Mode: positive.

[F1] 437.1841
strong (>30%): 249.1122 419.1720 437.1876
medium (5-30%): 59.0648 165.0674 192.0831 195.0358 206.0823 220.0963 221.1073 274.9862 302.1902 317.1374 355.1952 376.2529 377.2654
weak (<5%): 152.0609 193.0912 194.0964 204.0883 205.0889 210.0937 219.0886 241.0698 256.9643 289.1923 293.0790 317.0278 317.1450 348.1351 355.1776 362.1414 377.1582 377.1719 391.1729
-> Ion formula probably C23H26ClN6O+. (p = 0.59). Retention time: 32 s.
Peak assignments: m/z 220.0963 C7H15ClN5O+; m/z 221.1073 C15H13N2+; m/z 249.1122 C15H13N4+; m/z 362.1414 C22H21ClN3+ loss of CH5N3O; m/z 419.1720 C23H24ClN6+ loss of H2O; m/z 437.1876 C23H26ClN6O+ (precursor)
Chance of each structure for C23H25ClN6O [M+H]+: CCCCc1nc(CO)c(Cl)n1Cc1ccc(-c2ccccc2-c2nnnn2C)cc1, p=0.40; CCCCc1nc(Cl)c(CO)n1Cc1ccc(-c2ccccc2-c2nnnn2C)cc1, p=0.09; not listed, p=0.51

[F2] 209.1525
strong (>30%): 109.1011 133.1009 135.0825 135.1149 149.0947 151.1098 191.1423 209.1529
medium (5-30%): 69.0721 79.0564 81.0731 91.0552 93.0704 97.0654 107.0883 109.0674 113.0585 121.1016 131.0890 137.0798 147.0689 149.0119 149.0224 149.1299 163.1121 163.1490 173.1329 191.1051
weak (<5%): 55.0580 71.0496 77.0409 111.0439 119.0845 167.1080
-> Ion formula probably C13H21O2+. The call may need more than this one scan. Retention time: 31 s.

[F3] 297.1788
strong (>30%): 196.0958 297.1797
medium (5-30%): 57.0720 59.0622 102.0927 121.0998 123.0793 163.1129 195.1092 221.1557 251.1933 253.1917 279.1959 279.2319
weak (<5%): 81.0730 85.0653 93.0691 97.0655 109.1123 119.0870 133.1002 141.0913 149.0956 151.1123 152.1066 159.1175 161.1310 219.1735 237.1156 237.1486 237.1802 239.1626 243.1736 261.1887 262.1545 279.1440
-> Mass differences fit CO2 to 253.1917. By mass alone: 102.0927 C5H12NO+. Retention time: 31 s.

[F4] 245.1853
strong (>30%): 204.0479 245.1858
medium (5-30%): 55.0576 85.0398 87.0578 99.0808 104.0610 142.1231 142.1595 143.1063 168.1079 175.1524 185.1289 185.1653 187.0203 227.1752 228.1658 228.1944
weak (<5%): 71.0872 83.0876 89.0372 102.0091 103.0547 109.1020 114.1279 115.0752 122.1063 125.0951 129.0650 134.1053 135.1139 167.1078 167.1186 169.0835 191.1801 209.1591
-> Ion formula probably C12H25N2O3+. Retention time: 31 s.

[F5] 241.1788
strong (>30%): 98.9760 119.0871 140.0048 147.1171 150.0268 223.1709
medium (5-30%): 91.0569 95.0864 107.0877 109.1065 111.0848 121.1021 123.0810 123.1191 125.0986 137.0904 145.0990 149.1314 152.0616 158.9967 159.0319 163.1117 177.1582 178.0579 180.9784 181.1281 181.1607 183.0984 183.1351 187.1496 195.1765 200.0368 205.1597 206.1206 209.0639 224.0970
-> Ion formula probably C14H25O3+. Much of the strong signal is not assigned to this ion. Retention time: 31 s.

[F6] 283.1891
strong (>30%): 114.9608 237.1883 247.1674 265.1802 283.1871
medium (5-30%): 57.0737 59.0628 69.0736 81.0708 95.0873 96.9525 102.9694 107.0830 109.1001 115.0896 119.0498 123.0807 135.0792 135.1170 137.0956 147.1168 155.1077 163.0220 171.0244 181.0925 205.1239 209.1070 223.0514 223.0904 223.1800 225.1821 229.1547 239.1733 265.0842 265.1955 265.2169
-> Mass differences fit H2O to 265.1802. By mass alone: 147.1168 C11H15+, 135.1170 C10H15+, 81.0708 C6H9+. Retention time: 31 s.

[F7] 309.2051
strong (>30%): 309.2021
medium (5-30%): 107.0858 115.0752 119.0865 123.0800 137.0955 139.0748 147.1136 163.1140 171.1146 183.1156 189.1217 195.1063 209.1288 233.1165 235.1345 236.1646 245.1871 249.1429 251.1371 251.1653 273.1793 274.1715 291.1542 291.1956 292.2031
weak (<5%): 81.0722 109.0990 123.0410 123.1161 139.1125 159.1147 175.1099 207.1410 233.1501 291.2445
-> Mass differences fit H2O to 291.1956. By mass alone: 139.1125 C9H15O+, 119.0865 C9H11+, 107.0858 C8H11+. Retention time: 31 s.

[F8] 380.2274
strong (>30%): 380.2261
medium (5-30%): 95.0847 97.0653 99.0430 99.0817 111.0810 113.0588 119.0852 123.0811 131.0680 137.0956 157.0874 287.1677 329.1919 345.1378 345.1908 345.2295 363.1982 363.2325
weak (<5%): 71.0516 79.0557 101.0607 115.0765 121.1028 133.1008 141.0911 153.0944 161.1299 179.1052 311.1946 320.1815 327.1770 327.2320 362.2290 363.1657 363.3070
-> Tentative formulas, best first: C21H34NO3S+ 0.09. Mass differences fit H2O + NH3 to 345.1908. By mass alone: 119.0852 C9H11+, 115.0765 C6H11O2+, 101.0607 C5H9O2+, 99.0817 C6H11O+. Retention time: 30 s.

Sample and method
Sample origin: Mus musculus
Health: diabetic
Method: positive ion mode
Genotype: db/db diabetic
Material: Kidney
Title: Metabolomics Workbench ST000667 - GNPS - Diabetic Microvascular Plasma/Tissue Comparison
